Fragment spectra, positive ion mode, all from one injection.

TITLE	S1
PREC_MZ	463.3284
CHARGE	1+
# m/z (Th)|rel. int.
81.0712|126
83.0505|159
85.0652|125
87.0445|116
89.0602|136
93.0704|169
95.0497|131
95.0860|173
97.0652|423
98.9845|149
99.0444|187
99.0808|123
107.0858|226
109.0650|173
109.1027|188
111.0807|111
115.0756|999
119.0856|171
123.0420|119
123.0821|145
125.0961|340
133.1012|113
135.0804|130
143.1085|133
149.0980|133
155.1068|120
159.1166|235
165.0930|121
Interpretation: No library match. Ranked ion formulas (unconfirmed): C24H47O8+, score 0.11. Fragments with one fitting formula: 159.1166 C12H15+, 155.1068 C9H15O2+, 135.0804 C9H11O+, 125.0961 C8H13O+, 119.0856 C9H11+, 115.0756 C6H11O2+, 111.0807 C7H11O+, 109.0650 C7H9O+, 107.0858 C8H11+, 99.0808 C6H11O+, 99.0444 C5H7O2+, 97.0652 C6H9O+, 95.0860 C7H11+, 95.0497 C6H7O+, 93.0704 C7H9+, 89.0602 C4H9O2+, 87.0445 C4H7O2+, 85.0652 C5H9O+. Retention 4.1 min.

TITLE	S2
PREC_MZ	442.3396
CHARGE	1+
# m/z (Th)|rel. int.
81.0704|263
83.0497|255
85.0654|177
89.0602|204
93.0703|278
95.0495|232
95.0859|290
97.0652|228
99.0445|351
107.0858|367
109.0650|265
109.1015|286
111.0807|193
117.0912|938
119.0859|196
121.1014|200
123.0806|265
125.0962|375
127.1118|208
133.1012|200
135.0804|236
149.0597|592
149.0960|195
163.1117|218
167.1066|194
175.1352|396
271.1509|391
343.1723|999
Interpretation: Best ion formula, uncertain: C21H48NO8+. A better scan would help confirm this. Retention 4.2 min.
Fragment ions: 81.0704 = C6H9+; 83.0497 = C5H7O+; 85.0654 = C5H9O+; 89.0602 = C4H9O2+; 93.0703 = C7H9+; 95.0495 = C6H7O+; 95.0859 = C7H11+; 97.0652 = C6H9O+; 99.0445 = C5H7O2+; 107.0858 = C8H11+; 109.0650 = C7H9O+; 109.1015 = C8H13+; 111.0807 = C7H11O+; 117.0912 = C6H13O2+; 119.0859 = C9H11+; 121.1014 = C9H13+; 123.0806 = C8H11O+; 125.0962 = C8H13O+; 127.1118 = C8H15O+; 135.0804 = C9H11O+; 149.0597 = C9H9O2+; 149.0960 = C10H13O+; 163.1117 = C11H15O+; 167.1066 = C10H15O2+; 175.1352 = C12H17N+•

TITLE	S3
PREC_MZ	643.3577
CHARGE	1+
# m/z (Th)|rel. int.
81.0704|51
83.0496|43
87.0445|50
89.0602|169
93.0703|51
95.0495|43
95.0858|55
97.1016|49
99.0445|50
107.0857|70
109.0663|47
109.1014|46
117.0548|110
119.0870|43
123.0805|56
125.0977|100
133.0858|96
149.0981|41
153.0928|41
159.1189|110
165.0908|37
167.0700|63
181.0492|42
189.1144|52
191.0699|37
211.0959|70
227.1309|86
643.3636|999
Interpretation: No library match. Formula: undetermined. Fragments with one fitting formula: 123.0805 C8H11O+, 117.0548 C5H9O3+, 109.1014 C8H13+, 107.0857 C8H11+, 99.0445 C5H7O2+, 97.1016 C7H13+, 95.0858 C7H11+, 95.0495 C6H7O+, 93.0703 C7H9+, 89.0602 C4H9O2+, 87.0445 C4H7O2+, 83.0496 C5H7O+, 81.0704 C6H9+. Often a marker: 89.0602 (polyethylene glycol unit); isomers are possible. Retention 4.3 min.

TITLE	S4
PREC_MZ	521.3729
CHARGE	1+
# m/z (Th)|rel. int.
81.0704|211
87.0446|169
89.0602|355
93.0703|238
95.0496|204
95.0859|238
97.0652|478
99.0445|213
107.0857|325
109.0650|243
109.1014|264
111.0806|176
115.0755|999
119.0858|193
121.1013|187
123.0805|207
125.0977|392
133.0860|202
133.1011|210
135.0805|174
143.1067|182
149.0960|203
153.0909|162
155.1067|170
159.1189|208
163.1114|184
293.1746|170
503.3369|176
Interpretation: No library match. Formula: undetermined. Fragments with one fitting formula: 155.1067 C9H15O2+, 149.0960 C10H13O+, 143.1067 C8H15O2+, 135.0805 C9H11O+, 123.0805 C8H11O+, 121.1013 C9H13+, 119.0858 C9H11+, 115.0755 C6H11O2+, 111.0806 C7H11O+, 109.1014 C8H13+, 109.0650 C7H9O+, 107.0857 C8H11+, 99.0445 C5H7O2+, 97.0652 C6H9O+, 95.0859 C7H11+, 95.0496 C6H7O+, 93.0703 C7H9+, 89.0602 C4H9O2+, 87.0446 C4H7O2+, 81.0704 C6H9+. Often a marker: 89.0602 (polyethylene glycol unit); isomers are possible. Retention 4.4 min.

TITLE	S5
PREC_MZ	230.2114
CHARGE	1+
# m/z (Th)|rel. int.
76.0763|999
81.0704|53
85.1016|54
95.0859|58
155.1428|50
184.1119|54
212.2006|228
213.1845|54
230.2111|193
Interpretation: Tentatively N-(2-hydroxypropyl)decanamide, CCCCCCCCCC(=O)NCC(C)O (C13H27NO2, [M+H]+). Class: Fatty Acyls. Retention 4.4 min.
Fragment ions: 76.0763 = C3H10NO+; 81.0704 = C6H9+; 85.1016 = C6H13+; 95.0859 = C7H11+; 155.1428 = C10H19O+ (loss of C3H9NO); 212.2006 = C13H26NO+ (loss of H2O); 213.1845 = C13H25O2+ (loss of NH3); 230.2111 = precursor
Possible structures for C13H27NO2 [M+H]+ (probability): N-(2-hydroxypropyl)decanamide, CCCCCCCCCC(=O)NCC(C)O (0.52); other (0.48)

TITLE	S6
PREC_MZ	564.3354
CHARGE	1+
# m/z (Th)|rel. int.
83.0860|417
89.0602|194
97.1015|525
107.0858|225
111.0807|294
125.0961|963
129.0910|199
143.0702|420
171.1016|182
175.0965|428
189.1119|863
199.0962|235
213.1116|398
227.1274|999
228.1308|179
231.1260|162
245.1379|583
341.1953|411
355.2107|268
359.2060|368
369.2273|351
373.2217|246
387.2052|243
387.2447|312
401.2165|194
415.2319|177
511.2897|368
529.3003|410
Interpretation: Best ion formula, uncertain: C27H50NO11+. Retention 4.5 min.
Fragment ions: 83.0860 = C6H11+; 89.0602 = C4H9O2+; 97.1015 = C7H13+; 107.0858 = C8H11+; 111.0807 = C7H11O+; 125.0961 = C8H13O+; 129.0910 = C7H13O2+; 143.0702 = C7H11O3+; 171.1016 = C9H15O3+; 175.0965 = C8H15O4+; 189.1119 = C9H17O4+; 199.0962 = C10H15O4+; 213.1116 = C11H17O4+; 227.1274 = C12H19O4+; 231.1260 = C14H17NO2+•; 245.1379 = C12H21O5+; 341.1953 = C18H29O6+; 355.2107 = C19H31O6+; 359.2060 = C18H31O7+; 369.2273 = C20H33O6+; 373.2217 = C19H33O7+; 401.2165 = C20H33O8+; 415.2319 = C21H35O8+; 511.2897 = C27H43O9+ (loss of 2 H2O + NH3); 529.3003 = C27H45O10+ (loss of H2O + NH3)

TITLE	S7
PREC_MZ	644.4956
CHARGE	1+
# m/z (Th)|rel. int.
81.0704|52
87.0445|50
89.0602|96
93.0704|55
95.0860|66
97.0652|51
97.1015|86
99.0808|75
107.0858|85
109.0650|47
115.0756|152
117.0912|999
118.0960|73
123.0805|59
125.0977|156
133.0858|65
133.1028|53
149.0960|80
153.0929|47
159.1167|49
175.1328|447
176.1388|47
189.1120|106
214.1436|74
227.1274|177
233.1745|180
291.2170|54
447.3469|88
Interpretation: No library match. Formula: undetermined. Fragments with one fitting formula: 149.0960 C10H13O+, 123.0805 C8H11O+, 117.0912 C6H13O2+, 115.0756 C6H11O2+, 107.0858 C8H11+, 99.0808 C6H11O+, 97.1015 C7H13+, 97.0652 C6H9O+, 95.0860 C7H11+, 93.0704 C7H9+, 89.0602 C4H9O2+, 87.0445 C4H7O2+, 81.0704 C6H9+. Retention 4.5 min.

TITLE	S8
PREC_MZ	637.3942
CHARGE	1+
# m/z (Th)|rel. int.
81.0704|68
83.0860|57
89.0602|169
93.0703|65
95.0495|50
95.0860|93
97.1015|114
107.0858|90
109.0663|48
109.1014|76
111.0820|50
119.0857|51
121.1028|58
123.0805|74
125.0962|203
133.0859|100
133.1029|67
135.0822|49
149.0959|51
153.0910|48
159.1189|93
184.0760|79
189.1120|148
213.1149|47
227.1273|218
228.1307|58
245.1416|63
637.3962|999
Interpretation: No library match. Formula: undetermined. Fragments with one fitting formula: 125.0962 C8H13O+, 123.0805 C8H11O+, 119.0857 C9H11+, 109.1014 C8H13+, 107.0858 C8H11+, 97.1015 C7H13+, 95.0860 C7H11+, 95.0495 C6H7O+, 93.0703 C7H9+, 89.0602 C4H9O2+, 83.0860 C6H11+, 81.0704 C6H9+. Often a marker: 89.0602 (polyethylene glycol unit); isomers are possible. Retention 4.6 min.

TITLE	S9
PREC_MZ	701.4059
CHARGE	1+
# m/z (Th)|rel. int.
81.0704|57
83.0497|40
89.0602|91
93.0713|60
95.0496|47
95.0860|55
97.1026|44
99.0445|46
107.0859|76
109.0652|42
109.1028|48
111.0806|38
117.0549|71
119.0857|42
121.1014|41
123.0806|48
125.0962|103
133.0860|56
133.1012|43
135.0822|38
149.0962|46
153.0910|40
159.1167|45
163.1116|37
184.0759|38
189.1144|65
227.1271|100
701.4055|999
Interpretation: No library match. Formula: undetermined. Fragments with one fitting formula: 159.1167 C12H15+, 149.0962 C10H13O+, 125.0962 C8H13O+, 123.0806 C8H11O+, 121.1014 C9H13+, 119.0857 C9H11+, 117.0549 C5H9O3+, 111.0806 C7H11O+, 109.0652 C7H9O+, 107.0859 C8H11+, 99.0445 C5H7O2+, 95.0860 C7H11+, 95.0496 C6H7O+, 89.0602 C4H9O2+, 83.0497 C5H7O+, 81.0704 C6H9+. Often a marker: 89.0602 (polyethylene glycol unit); isomers are possible. Retention 4.6 min.

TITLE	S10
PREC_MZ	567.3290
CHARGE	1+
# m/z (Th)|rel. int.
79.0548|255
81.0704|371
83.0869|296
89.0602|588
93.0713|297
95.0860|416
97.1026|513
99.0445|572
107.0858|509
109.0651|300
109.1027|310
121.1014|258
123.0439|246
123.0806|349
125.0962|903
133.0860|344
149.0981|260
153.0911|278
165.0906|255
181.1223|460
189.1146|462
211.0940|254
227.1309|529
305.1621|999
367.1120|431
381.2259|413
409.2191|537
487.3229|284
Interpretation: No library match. Formula: undetermined. Fragments with one fitting formula: 125.0962 C8H13O+, 123.0806 C8H11O+, 123.0439 C7H7O2+, 121.1014 C9H13+, 109.0651 C7H9O+, 107.0858 C8H11+, 99.0445 C5H7O2+, 95.0860 C7H11+, 89.0602 C4H9O2+, 81.0704 C6H9+, 79.0548 C6H7+. Often a marker: 89.0602 (polyethylene glycol unit); isomers are possible. Retention 4.7 min.

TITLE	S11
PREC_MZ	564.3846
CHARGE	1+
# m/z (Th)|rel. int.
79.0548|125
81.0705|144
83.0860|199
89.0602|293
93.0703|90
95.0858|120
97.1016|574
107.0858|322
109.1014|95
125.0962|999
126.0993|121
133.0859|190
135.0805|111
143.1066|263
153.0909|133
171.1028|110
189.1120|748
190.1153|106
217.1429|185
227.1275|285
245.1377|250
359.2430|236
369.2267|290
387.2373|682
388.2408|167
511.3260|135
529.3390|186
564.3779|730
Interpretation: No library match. Formula: undetermined. Fragments with one fitting formula: 143.1066 C8H15O2+, 135.0805 C9H11O+, 125.0962 C8H13O+, 109.1014 C8H13+, 107.0858 C8H11+, 97.1016 C7H13+, 95.0858 C7H11+, 93.0703 C7H9+, 89.0602 C4H9O2+, 83.0860 C6H11+, 81.0705 C6H9+, 79.0548 C6H7+. Often a marker: 89.0602 (polyethylene glycol unit); isomers are possible. Retention 4.7 min.

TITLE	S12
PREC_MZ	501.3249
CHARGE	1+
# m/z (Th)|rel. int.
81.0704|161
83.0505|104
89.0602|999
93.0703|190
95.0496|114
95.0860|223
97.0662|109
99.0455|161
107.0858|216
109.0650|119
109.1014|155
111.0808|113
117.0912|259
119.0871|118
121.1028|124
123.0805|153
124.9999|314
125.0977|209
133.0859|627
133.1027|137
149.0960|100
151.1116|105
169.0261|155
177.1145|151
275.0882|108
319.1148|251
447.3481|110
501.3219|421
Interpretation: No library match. Formula: undetermined. Fragments with one fitting formula: 151.1116 C10H15O+, 149.0960 C10H13O+, 123.0805 C8H11O+, 117.0912 C6H13O2+, 111.0808 C7H11O+, 109.1014 C8H13+, 109.0650 C7H9O+, 107.0858 C8H11+, 95.0860 C7H11+, 95.0496 C6H7O+, 93.0703 C7H9+, 89.0602 C4H9O2+, 81.0704 C6H9+. Often a marker: 89.0602 (polyethylene glycol unit); isomers are possible. Retention 4.7 min.

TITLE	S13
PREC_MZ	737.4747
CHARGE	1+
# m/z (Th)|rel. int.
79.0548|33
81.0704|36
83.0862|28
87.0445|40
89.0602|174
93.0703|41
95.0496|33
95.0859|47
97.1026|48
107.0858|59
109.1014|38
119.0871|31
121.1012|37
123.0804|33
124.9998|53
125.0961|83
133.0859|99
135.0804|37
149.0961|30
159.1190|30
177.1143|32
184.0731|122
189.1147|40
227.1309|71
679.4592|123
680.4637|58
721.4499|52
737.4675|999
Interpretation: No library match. Formula: undetermined. Fragments with one fitting formula: 149.0961 C10H13O+, 135.0804 C9H11O+, 125.0961 C8H13O+, 123.0804 C8H11O+, 121.1012 C9H13+, 109.1014 C8H13+, 107.0858 C8H11+, 95.0859 C7H11+, 95.0496 C6H7O+, 93.0703 C7H9+, 89.0602 C4H9O2+, 87.0445 C4H7O2+, 83.0862 C6H11+, 81.0704 C6H9+, 79.0548 C6H7+. Often a marker: 89.0602 (polyethylene glycol unit); isomers are possible. Retention 4.9 min.

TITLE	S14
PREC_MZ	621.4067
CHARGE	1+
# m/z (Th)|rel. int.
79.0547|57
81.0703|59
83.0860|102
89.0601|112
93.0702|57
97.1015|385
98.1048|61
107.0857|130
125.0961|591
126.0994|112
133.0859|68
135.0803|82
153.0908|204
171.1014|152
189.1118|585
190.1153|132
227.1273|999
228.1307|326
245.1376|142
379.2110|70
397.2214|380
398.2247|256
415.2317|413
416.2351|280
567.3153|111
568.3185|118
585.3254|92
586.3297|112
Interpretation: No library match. Formula: undetermined. Fragments with one fitting formula: 125.0961 C8H13O+, 107.0857 C8H11+, 97.1015 C7H13+, 93.0702 C7H9+, 89.0601 C4H9O2+, 83.0860 C6H11+, 81.0703 C6H9+, 79.0547 C6H7+. Retention 4.9 min.

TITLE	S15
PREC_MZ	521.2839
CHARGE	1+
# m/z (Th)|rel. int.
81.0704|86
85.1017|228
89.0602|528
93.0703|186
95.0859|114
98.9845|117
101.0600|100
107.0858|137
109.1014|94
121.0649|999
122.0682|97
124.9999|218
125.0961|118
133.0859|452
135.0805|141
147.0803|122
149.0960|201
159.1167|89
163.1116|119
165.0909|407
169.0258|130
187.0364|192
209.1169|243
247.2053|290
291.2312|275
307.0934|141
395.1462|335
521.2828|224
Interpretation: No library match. Formula: undetermined. Fragments with one fitting formula: 159.1167 C12H15+, 149.0960 C10H13O+, 135.0805 C9H11O+, 125.0961 C8H13O+, 121.0649 C8H9O+, 109.1014 C8H13+, 107.0858 C8H11+, 101.0600 C5H9O2+, 95.0859 C7H11+, 93.0703 C7H9+, 89.0602 C4H9O2+, 85.1017 C6H13+, 81.0704 C6H9+. Often a marker: 89.0602 (polyethylene glycol unit); isomers are possible. Retention 4.9 min.

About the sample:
Listed for the study as a whole: Homo sapiens, environmental samples
Mass spectrometer: Orbitrap (Q-Exactive)
Preparation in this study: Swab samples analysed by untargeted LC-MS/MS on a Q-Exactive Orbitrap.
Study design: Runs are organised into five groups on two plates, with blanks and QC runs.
Material: swab
